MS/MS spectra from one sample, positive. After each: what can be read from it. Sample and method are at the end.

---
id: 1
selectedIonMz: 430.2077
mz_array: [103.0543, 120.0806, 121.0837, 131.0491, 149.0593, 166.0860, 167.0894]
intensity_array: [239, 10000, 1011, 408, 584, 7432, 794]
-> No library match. No confident formula. Low-mass fragments fit 120.0806 C8H10N+. Retention 0.5 min.

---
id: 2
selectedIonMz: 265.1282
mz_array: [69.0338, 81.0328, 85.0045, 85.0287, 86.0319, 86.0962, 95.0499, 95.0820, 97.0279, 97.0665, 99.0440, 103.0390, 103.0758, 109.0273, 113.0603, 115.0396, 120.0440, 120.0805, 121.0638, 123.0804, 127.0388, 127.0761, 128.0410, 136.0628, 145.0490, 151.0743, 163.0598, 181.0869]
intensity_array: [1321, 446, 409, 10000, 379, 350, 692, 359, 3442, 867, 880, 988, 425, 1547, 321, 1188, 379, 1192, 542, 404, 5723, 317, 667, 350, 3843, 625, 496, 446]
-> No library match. No confident formula. Low-mass fragments fit 120.0805 C8H10N+, 103.0390 C4H7O3+, 99.0440 C5H7O2+, 85.0287 C4H5O2+, 69.0338 C4H5O+. Retention 0.5 min.

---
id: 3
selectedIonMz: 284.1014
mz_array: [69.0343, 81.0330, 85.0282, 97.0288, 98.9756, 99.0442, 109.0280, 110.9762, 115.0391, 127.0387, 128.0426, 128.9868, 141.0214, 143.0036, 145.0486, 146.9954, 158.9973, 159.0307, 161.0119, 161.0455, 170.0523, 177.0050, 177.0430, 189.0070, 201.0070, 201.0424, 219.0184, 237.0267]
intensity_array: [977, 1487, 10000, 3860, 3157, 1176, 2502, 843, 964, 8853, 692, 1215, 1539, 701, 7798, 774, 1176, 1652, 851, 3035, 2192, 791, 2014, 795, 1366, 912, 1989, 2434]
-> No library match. No confident formula. Low-mass fragments fit 127.0387 C6H7O3+, 115.0391 C5H7O3+, 99.0442 C5H7O2+, 97.0288 C5H5O2+, 85.0282 C4H5O2+. Retention 0.6 min.

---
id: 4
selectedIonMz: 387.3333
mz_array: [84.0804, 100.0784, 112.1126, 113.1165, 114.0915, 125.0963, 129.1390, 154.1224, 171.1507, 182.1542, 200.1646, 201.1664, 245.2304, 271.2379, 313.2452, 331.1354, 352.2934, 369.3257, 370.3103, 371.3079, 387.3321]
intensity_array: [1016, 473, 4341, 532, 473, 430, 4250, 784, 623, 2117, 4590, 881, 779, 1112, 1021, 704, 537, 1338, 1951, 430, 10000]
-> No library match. Ranked ion formulas (unconfirmed): C20H43N4O3+ (score 0.96, explains 58%). The first would be C20H42N4O3 as [M+H]+. Under C20H43N4O3+: fragment formulas: 352.2934 C20H38N3O2+, 271.2379 C15H31N2O2+, 200.1646 C11H22NO2+, 182.1542 C11H20NO+, 154.1224 C9H16NO+, 129.1390 C7H17N2+, 125.0963 C8H13O+, 114.0915 C6H12NO+, 112.1126 C7H14N+, 84.0804 C5H10N+. Retention 1.3 min.

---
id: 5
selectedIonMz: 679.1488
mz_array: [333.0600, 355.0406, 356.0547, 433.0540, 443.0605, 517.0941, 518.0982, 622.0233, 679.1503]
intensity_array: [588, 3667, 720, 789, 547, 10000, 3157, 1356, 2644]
ann: ["C16H13O8+", "C16H12NaO8+", null, null, "C21H15O11+", "C22H22NaO13+", null, null, "C28H32NaO18+ precursor"]
-> Ion C28H32NaO18+, likely [M+Na]+ of C28H32O18; structure open. Retention 3.2 min.

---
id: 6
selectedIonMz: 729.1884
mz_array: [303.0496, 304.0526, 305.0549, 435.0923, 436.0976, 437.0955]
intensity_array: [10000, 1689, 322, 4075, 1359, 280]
ann: ["C15H11O7+", null, null, "C20H19O11+", null, null]
-> Tentatively O=c1c(OC2OCC(O)C(O)C2O)c(-c2ccc(O)c(O)c2)oc2cc(OC3OC(CO)C(O)C(O)C3OC3OCC(O)C(O)C3O)cc(O)c12 or a related isomer (C31H36O20, [M+H]+). Retention 3.5 min.
Candidates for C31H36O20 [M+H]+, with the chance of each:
  O=c1c(OC2OCC(O)C(O)C2O)c(-c2ccc(O)c(O)c2)oc2cc(OC3OC(CO)C(O)C(O)C3OC3OCC(O)C(O)C3O)cc(O)c12, p=0.31
  O=c1c(OC2OCC(O)C(O)C2O)c(-c2ccc(O)c(O)c2)oc2cc(OC3OC(CO)C(OC4OCC(O)C(O)C4O)C(O)C3O)cc(O)c12, p=0.07
  other, p=0.62

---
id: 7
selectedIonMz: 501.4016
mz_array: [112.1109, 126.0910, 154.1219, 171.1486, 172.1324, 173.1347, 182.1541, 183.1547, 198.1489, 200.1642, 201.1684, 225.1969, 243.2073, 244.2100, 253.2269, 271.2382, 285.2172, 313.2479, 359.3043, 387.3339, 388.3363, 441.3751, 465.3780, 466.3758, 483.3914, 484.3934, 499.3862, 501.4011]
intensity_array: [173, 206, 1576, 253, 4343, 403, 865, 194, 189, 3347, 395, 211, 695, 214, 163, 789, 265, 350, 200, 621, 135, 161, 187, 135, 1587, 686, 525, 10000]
ann: [null, "C7H12NO+", "C9H16NO+", "C9H19N2O+", "C9H18NO2+", null, "C11H20NO+", null, "C11H20NO2+", "C11H22NO2+", null, "C13H25N2O+", "C13H27N2O2+", null, null, "C15H31N2O2+", "C15H29N2O3+", "C17H33N2O3+", "C23H39N2O+", null, null, null, "C26H49N4O3+", null, "C26H51N4O4+", null, null, "C26H53N4O5+ precursor"]
-> Best ion formula, uncertain: C26H53N4O5+. Retention 3.5 min.

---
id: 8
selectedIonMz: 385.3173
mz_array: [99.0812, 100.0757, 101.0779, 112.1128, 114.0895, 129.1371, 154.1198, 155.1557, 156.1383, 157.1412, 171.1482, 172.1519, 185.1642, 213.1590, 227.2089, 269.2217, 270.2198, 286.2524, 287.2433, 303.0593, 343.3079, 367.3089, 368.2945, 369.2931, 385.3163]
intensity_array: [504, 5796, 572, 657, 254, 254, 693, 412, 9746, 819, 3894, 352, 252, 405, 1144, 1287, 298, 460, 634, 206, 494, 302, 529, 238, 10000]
ann: ["C6H11O+", "C5H10NO+", null, "C7H14N+", null, null, null, null, "C9H18NO+", null, "C9H19N2O+", null, null, "C11H21N2O2+", null, "C15H29N2O2+", null, null, "C14H31N4O2+", null, null, null, null, null, "C20H41N4O3+ precursor"]
-> Ion C20H41N4O3+, likely [M+H]+ of C20H40N4O3; structure open. Retention 3.6 min.

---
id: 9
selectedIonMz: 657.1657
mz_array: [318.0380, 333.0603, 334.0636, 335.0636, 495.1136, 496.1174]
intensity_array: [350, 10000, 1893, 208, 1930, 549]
ann: [null, "C16H13O8+", null, null, "C22H23O13+", null]
-> Tentatively COc1c(OC2OC(CO)C(O)C(O)C2O)cc2oc(-c3ccc(O)c(O)c3)c(OC3OC(CO)C(O)C(O)C3O)c(=O)c2c1O or a related isomer (C28H32O18, [M+H]+). Retention 3.7 min.

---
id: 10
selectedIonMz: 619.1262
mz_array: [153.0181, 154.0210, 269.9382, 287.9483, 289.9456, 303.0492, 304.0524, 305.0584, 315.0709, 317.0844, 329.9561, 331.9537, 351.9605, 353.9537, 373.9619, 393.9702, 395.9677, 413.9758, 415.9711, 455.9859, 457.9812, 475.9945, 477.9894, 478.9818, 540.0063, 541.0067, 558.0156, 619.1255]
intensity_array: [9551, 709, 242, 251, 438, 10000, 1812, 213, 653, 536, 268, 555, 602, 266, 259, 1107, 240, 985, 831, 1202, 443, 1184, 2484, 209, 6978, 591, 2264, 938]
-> Likely inorganic or metal-containing ion. This scan alone may not settle the call. Retention 3.7 min.

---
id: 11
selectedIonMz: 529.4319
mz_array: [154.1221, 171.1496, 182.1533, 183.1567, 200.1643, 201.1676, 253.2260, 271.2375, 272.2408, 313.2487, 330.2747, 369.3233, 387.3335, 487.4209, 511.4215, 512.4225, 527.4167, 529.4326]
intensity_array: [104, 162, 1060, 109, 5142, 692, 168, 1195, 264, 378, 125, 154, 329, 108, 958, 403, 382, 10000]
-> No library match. Ranked ion formulas (unconfirmed): C28H57N4O5+ (score 0.79, explains 82%). The first would be C28H56N4O5 as [M+H]+. Under C28H57N4O5+: main product ions: 511.4215 C28H55N4O4+, 313.2487 C17H33N2O3+, 271.2375 C15H31N2O2+, 200.1643 C11H22NO2+, 182.1533 C11H20NO+. Mass differences fit H2O to 511.4215. Retention 3.8 min.

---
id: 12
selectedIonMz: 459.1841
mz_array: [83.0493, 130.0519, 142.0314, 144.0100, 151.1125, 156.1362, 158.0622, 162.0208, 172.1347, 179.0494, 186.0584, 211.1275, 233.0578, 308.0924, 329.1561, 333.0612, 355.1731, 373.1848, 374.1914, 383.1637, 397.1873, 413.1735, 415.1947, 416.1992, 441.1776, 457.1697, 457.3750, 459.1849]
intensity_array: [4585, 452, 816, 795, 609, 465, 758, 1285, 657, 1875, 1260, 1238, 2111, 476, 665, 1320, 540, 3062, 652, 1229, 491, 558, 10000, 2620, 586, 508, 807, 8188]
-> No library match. No confident formula. Mass differences fit CO2 to 415.1947, C3H2O3 to 373.1848. Low-mass fragments fit 83.0493 C5H7O+. Retention 4.0 min.

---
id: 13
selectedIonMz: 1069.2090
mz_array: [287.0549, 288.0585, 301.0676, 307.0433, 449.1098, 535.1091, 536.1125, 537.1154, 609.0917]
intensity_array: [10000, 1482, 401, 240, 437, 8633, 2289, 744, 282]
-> The ion is C48H45O28+. Retention 4.1 min.

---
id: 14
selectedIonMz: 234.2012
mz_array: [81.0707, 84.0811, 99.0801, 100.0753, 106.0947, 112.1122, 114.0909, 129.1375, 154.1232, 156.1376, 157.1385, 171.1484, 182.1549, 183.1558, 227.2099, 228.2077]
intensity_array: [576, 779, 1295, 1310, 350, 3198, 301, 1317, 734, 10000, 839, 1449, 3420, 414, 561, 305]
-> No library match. No confident formula. Retention 4.2 min.

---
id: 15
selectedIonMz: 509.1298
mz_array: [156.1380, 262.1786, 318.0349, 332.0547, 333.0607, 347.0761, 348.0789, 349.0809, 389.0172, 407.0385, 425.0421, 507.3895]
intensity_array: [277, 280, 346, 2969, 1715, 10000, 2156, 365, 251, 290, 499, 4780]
ann: [null, null, null, null, "C16H13O8+", "C17H15O8+", null, null, null, null, null, null]
-> Best ion formula, uncertain: C23H25O13+. This scan alone may not settle the call. Retention 4.2 min.

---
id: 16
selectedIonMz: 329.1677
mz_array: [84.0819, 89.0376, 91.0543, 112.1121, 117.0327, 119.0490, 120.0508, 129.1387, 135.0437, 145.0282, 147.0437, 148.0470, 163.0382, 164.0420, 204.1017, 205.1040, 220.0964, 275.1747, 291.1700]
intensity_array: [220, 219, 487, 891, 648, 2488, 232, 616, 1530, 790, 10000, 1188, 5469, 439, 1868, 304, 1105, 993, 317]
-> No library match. No confident formula. Low-mass fragments fit 129.1387 C7H17N2+, 112.1121 C7H14N+. Retention 4.2 min.

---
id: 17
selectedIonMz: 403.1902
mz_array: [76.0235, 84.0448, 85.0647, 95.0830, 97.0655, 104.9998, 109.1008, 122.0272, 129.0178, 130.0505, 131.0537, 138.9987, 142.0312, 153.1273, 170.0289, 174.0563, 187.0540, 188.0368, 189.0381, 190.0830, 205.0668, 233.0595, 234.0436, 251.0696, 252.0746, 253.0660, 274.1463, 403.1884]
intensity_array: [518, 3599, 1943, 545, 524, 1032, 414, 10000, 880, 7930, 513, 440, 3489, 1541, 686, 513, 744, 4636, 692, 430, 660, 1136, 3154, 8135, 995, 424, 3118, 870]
ann: [null, "C4H6NO+", "C5H9O+", null, "C6H9O+", "C3H5O2S+", "C8H13+", "C3H8NO2S+", "C5H5O4+", "C5H8NO3+", null, null, "C6H8NOS+", "C10H17O+", null, null, null, "C7H10NO3S+", null, null, "C12H13OS+", "C8H13N2O4S+", "C8H12NO5S+", "C8H15N2O5S+", null, null, "C13H24NO3S+", "C18H31N2O6S+ precursor"]
-> Ion C18H31N2O6S+, likely [M+H]+ of C18H30N2O6S; structure open. Likely class: Carboxylic acids and derivatives. Retention 4.2 min.

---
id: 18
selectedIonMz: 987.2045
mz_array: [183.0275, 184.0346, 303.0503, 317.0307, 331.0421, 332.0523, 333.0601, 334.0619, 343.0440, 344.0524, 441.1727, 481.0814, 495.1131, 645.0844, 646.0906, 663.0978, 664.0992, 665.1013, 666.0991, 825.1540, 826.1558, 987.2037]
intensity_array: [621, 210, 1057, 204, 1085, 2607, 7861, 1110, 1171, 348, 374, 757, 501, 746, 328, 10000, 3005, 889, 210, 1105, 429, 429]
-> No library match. No confident formula. Mass differences fit C6H10O5 to 825.1540, C12H20O10 to 663.0978. Retention 4.3 min.

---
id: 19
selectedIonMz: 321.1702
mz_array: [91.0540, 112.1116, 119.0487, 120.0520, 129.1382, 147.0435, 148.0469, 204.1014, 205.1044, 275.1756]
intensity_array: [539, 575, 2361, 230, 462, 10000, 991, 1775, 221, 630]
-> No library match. No confident formula. Low-mass fragments fit 112.1116 C7H14N+, 91.0540 C7H7+. Retention 4.4 min.

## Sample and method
Source given for the study: food metagenome
Acquired on: maXis
Material: Grain_mixtures_zoo_foods_corn_base
Setting: solid material, frozen
Food category: food_source_plant
Method: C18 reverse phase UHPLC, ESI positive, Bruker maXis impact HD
Extract: ethanol-water (19:1)
Study: GFOP - Food - Beverage - Data set 1
